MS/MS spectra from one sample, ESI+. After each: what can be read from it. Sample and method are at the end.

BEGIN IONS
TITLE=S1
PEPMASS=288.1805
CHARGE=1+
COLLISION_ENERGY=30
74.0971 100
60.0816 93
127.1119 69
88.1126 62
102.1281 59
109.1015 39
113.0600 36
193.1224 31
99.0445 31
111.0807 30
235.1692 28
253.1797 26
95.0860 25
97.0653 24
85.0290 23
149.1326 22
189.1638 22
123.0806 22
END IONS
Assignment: Ion formula probably C14H26NO5+. This spectrum alone may not be enough to confirm it. The spectrum may be mixed. Retention time: 2.0 min.
Peaks:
85.0290 C4H5O2+
95.0860 C7H11+ (loss of C7H15NO5)
97.0653 C6H9O+ (loss of C8H17NO4)
99.0445 C5H7O2+ (loss of C9H19NO3)
109.1015 C8H13+ (loss of C6H13NO5)
111.0807 C7H11O+ (loss of C7H15NO4)
113.0600 C6H9O2+ (loss of C8H17NO3)
123.0806 C8H11O+ (loss of C6H15NO4)
127.1119 C8H15O+ (loss of C6H11NO4)
149.1326 C11H17+ (loss of C3H9NO5)
193.1224 C12H17O2+ (loss of C2H9NO3)

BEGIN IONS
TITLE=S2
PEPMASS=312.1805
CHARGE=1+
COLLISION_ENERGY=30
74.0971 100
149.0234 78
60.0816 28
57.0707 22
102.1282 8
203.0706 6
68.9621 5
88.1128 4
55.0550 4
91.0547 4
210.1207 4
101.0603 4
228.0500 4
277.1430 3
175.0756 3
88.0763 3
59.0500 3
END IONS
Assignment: Ion formula probably C16H26NO5+. Likely class: Benzene and substituted derivatives. Retention time: 2.2 min.
Peaks:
57.0707 C4H9+
60.0816 C3H10N+
74.0971 C4H12N+
88.1128 C5H14N+
102.1282 C6H16N+
149.0234 C8H5O3+ (loss of C8H21NO2)

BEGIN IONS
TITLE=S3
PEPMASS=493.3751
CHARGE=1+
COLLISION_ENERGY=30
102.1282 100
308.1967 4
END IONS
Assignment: Tentative formulas, best first: C27H49N4O4+ 0.69. If right, neutral C27H48N4O4, [M+H]+. If C27H49N4O4+: fragments: 308.1967 C16H26N3O3+, 102.1282 C6H16N+. Retention time: 2.3 min.

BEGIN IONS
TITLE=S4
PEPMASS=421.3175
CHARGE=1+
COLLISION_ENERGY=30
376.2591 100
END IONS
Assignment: Ion formula probably C23H41N4O3+. Retention time: 2.1 min.
Peaks:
376.2591 C21H34N3O3+ (loss of C2H7N)

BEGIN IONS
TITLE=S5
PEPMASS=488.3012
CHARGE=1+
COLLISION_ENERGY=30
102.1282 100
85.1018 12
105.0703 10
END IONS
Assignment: Tentative formulas, best first: C28H42NO6+ 0.82. If C28H42NO6+: peaks explained: 105.0703 C8H9+, 102.1282 C6H16N+, 85.1018 C6H13+. Retention time: 2.1 min.

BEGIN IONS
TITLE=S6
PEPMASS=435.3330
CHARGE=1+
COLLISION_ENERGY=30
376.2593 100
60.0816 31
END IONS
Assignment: Tentative formulas, best first: C24H43N4O3+ 0.85. If right, neutral C24H42N4O3, [M+H]+. If C24H43N4O3+: peaks explained: 376.2593 C21H34N3O3+, 60.0816 C3H10N+. Mass differences fit C3H9N to 376.2593. Retention time: 2.1 min.

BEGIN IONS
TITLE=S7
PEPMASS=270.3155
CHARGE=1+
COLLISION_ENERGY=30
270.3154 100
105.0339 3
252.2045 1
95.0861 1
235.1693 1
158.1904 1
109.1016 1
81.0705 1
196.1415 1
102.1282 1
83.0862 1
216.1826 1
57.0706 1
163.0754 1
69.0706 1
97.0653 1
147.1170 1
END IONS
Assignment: Ion formula probably C18H40N+. Retention time: 2.3 min.

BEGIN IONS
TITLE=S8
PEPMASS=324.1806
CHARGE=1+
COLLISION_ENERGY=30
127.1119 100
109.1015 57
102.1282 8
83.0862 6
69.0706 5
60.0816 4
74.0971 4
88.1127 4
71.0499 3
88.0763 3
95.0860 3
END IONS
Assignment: Ion formula probably C17H26NO5+. Retention time: 2.3 min.
Peaks:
69.0706 C5H9+
83.0862 C6H11+
109.1015 C8H13+
127.1119 C8H15O+ (loss of C9H11NO4)

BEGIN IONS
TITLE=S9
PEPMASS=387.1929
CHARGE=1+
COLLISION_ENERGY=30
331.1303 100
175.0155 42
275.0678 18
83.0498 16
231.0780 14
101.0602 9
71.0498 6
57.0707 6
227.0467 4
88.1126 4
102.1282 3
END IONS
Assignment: Ion formula probably C21H27N2O5+. Retention time: 2.4 min.
Peaks:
57.0707 C4H9+
71.0498 C4H7O+
83.0498 C5H7O+
101.0602 C5H9O2+
275.0678 C13H11N2O5+ (loss of C8H16)
331.1303 C17H19N2O5+ (loss of C4H8)

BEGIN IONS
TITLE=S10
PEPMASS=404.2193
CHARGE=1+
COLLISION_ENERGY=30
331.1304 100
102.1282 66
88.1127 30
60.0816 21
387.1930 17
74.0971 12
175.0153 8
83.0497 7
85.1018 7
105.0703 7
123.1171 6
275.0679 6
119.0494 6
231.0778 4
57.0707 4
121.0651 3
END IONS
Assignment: Tentative formulas, best first: C19H35NO6P+ 0.45; C21H30N3O5+ 0.28. Mass differences fit NH3 to 387.1930. Low-mass fragments fit 123.1171 C9H15+, 105.0703 C8H9+, 102.1282 C6H16N+, 88.1127 C5H14N+, 85.1018 C6H13+, 83.0497 C5H7O+, 74.0971 C4H12N+, 60.0816 C3H10N+. Retention time: 2.3 min.

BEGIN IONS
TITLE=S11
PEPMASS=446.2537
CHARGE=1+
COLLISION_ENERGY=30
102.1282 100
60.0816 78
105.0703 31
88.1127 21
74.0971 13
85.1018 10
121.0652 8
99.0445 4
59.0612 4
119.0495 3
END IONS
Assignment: Tentative formulas, best first: C25H36NO6+ 0.75. If C25H36NO6+: main product ions: 121.0652 C8H9O+, 105.0703 C8H9+, 102.1282 C6H16N+, 99.0445 C5H7O2+, 88.1127 C5H14N+, 85.1018 C6H13+, 74.0971 C4H12N+, 60.0816 C3H10N+. The spectrum may be mixed. Retention time: 2.2 min.

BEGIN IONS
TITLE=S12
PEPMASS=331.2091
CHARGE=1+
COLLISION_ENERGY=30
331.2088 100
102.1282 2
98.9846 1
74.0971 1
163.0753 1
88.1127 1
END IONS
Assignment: The ion is C15H32NaO6+. Another ion of the same compound would help confirm this. Retention time: 2.0 min.

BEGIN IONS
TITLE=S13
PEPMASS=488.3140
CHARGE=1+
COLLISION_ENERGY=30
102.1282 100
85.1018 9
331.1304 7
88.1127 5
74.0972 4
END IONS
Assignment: Tentative formulas, best first: C25H47NO6P+ 0.81. If right, neutral C25H46NO6P, [M+H]+. If C25H47NO6P+: fragment formulas: 331.1304 C15H24O6P+, 102.1282 C6H16N+, 88.1127 C5H14N+, 85.1018 C6H13+. Retention time: 2.4 min.

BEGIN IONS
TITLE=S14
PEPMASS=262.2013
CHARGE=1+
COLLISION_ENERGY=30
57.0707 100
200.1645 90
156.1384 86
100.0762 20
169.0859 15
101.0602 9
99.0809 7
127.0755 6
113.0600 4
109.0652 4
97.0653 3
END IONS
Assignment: Likely formula C13H27NO4 ([M+H]+, ion C13H28NO4+). Retention time: 2.3 min.
Peaks:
57.0707 C4H9+
99.0809 C6H11O+ (loss of C7H17NO3)
100.0762 C5H10NO+ (loss of C8H18O3)
101.0602 C5H9O2+ (loss of C8H19NO2)
127.0755 C7H11O2+ (loss of C6H17NO2)
156.1384 C9H18NO+ (loss of C4H10O3)
200.1645 C11H22NO2+ (loss of C2H6O2)
Chance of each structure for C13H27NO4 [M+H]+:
CCCCN(CCCC)C(=O)OCCOCCO (in silico) (14%)
something else (86%)

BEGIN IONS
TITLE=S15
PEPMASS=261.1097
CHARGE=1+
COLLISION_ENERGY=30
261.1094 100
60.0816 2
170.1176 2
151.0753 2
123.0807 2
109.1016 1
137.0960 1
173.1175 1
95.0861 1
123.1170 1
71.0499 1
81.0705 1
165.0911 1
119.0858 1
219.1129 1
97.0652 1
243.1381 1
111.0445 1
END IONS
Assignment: Likely formula C13H18O4 ([M+Na]+, ion C13H18NaO4+). Likely class: Benzene and substituted derivatives. Another ion of the same compound would help confirm this. Retention time: 2.0 min.
Peaks:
71.0499 C4H7O+ (loss of C9H11NaO3)
81.0705 C6H9+ (loss of C7H9NaO4)
95.0861 C7H11+ (loss of C6H7NaO4)
97.0652 C6H9O+ (loss of C7H9NaO3)
109.1016 C8H13+ (loss of C5H5NaO4)
111.0445 C6H7O2+ (loss of C7H11NaO2)
119.0858 C9H11+ (loss of C4H7NaO4)
123.0807 C8H11O+ (loss of C5H7NaO3)
123.1170 C9H15+ (loss of C4H3NaO4)
137.0960 C9H13O+ (loss of C4H5NaO3)
151.0753 C9H11O2+ (loss of C4H7NaO2)
165.0911 C10H13O2+ (loss of C3H5NaO2)
173.1175 C9H17O3+ (loss of C4HNaO)
261.1094 precursor

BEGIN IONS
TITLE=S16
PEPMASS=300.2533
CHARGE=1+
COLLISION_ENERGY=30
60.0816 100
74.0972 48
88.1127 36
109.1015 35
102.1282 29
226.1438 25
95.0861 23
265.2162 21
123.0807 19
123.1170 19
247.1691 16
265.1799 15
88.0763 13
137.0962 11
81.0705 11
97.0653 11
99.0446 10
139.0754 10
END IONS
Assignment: Ion formula probably C17H34NO3+. Retention time: 2.2 min.
Peaks:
60.0816 C3H10N+
74.0972 C4H12N+
81.0705 C6H9+
88.0763 C4H10NO+
88.1127 C5H14N+
95.0861 C7H11+
97.0653 C6H9O+
99.0446 C5H7O2+
102.1282 C6H16N+ (loss of C11H18O3)
109.1015 C8H13+ (loss of C9H21NO3)
123.0807 C8H11O+ (loss of C9H23NO2)
123.1170 C9H15+ (loss of C8H19NO3)
137.0962 C9H13O+ (loss of C8H21NO2)
139.0754 C8H11O2+ (loss of C9H23NO)
265.2162 C17H29O2+ (loss of H2O + NH3)

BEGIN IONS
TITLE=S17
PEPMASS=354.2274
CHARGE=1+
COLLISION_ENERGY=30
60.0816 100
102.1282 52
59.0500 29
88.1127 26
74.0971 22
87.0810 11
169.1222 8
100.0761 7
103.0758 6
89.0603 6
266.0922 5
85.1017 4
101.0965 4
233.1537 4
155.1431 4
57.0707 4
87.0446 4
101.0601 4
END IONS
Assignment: Ion formula probably C19H32NO5+. This spectrum alone may not be enough to confirm it. Retention time: 2.2 min.
Peaks:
59.0500 C3H7O+
60.0816 C3H10N+
74.0971 C4H12N+
85.1017 C6H13+
87.0810 C5H11O+
88.1127 C5H14N+
100.0761 C5H10NO+
101.0965 C6H13O+
102.1282 C6H16N+
103.0758 C5H11O2+
155.1431 C10H19O+ (loss of C9H13NO4)
169.1222 C10H17O2+ (loss of C9H15NO3)
233.1537 C15H21O2+ (loss of C4H11NO3)

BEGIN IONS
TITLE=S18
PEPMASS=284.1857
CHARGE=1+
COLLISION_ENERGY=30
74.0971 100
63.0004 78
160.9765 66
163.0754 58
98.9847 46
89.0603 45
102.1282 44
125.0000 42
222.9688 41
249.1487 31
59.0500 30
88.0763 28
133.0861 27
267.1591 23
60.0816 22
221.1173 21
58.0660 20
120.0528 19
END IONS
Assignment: Ion formula probably C15H26NO4+. Retention time: 2.0 min.
Peaks:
58.0660 C3H8N+
59.0500 C3H7O+
60.0816 C3H10N+
74.0971 C4H12N+
88.0763 C4H10NO+ (loss of C11H16O3)
102.1282 C6H16N+ (loss of C9H10O4)
221.1173 C13H17O3+ (loss of C2H9NO)
249.1487 C15H21O3+ (loss of H2O + NH3)
267.1591 C15H23O4+ (loss of NH3)

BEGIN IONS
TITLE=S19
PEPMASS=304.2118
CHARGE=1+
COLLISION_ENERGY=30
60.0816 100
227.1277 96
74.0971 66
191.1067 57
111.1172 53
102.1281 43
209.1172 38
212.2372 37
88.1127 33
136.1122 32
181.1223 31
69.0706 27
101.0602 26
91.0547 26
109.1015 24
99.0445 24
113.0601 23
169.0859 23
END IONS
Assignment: Ion formula probably C15H30NO5+. This spectrum alone may not be enough to confirm it. Retention time: 2.3 min.
Peaks:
69.0706 C5H9+
91.0547 C7H7+
99.0445 C5H7O2+
101.0602 C5H9O2+
109.1015 C8H13+ (loss of C7H17NO5)
111.1172 C8H15+ (loss of C7H15NO5)
113.0601 C6H9O2+ (loss of C9H21NO3)
191.1067 C12H15O2+ (loss of C3H15NO3)
209.1172 C12H17O3+ (loss of C3H13NO2)
227.1277 C12H19O4+ (loss of C3H11NO)

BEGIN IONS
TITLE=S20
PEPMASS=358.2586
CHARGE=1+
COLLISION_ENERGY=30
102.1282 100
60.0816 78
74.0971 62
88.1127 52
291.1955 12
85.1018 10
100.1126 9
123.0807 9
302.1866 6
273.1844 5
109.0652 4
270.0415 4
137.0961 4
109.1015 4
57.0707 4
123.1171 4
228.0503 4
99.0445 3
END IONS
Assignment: Ion formula probably C19H36NO5+. The spectrum may be mixed. Retention time: 2.3 min.
Peaks:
60.0816 C3H10N+
74.0971 C4H12N+
85.1018 C6H13+
88.1127 C5H14N+
100.1126 C6H14N+
102.1282 C6H16N+
109.0652 C7H9O+
123.0807 C8H11O+
273.1844 C18H25O2+ (loss of CH11NO3)
291.1955 C18H27O3+ (loss of CH9NO2)

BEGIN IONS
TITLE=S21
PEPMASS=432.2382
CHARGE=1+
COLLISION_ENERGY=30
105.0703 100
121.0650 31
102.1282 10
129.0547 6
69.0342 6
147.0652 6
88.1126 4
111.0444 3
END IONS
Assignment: Ion formula probably C24H34NO6+. Retention time: 2.1 min.
Peaks:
69.0342 C4H5O+
88.1126 C5H14N+
102.1282 C6H16N+
105.0703 C8H9+
121.0650 C8H9O+
129.0547 C6H9O3+
147.0652 C6H11O4+

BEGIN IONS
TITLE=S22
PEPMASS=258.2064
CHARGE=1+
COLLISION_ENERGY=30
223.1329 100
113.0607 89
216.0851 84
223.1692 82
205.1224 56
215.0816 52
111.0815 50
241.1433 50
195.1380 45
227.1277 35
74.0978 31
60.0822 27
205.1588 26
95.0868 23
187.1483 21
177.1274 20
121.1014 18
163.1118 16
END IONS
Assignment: Ion formula probably C14H28NO3+. Retention time: 2.0 min.

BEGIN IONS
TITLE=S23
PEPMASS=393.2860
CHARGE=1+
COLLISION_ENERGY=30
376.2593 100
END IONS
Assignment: Ion formula probably C21H37N4O3+. Retention time: 2.0 min.
Peaks:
376.2593 C21H34N3O3+ (loss of NH3)

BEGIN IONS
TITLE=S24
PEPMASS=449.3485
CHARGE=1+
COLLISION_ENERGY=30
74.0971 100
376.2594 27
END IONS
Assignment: Tentative formulas, best first: C25H45N4O3+ 0.72. If right, neutral C25H44N4O3, [M+H]+. If C25H45N4O3+: assigned ions: 376.2594 C21H34N3O3+, 74.0971 C4H12N+. Retention time: 2.1 min.

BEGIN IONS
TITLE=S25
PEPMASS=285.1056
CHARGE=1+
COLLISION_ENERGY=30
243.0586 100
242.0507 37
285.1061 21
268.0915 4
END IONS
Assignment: Ion formula probably C16H17N2OS+. Retention time: 2.3 min.
Peaks:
242.0507 C13H10N2OS+•
243.0586 C13H11N2OS+ (loss of C3H6)
285.1061 precursor

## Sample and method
Sample origin: Homo sapiens
Instrument: Thermo Q Exactive Orbitrap
Sample: extract: methanol/MTBE/water lipid extraction (upper MTBE phase); strain: MiaPaCa-2; material: pancreatic cancer cells; chromatography: Reversed phase; Cadenza CD-C18 HPLC column (3.0 μm) 2.0 mm i.d. x 150 mm length (Imtakt, CD025)
Data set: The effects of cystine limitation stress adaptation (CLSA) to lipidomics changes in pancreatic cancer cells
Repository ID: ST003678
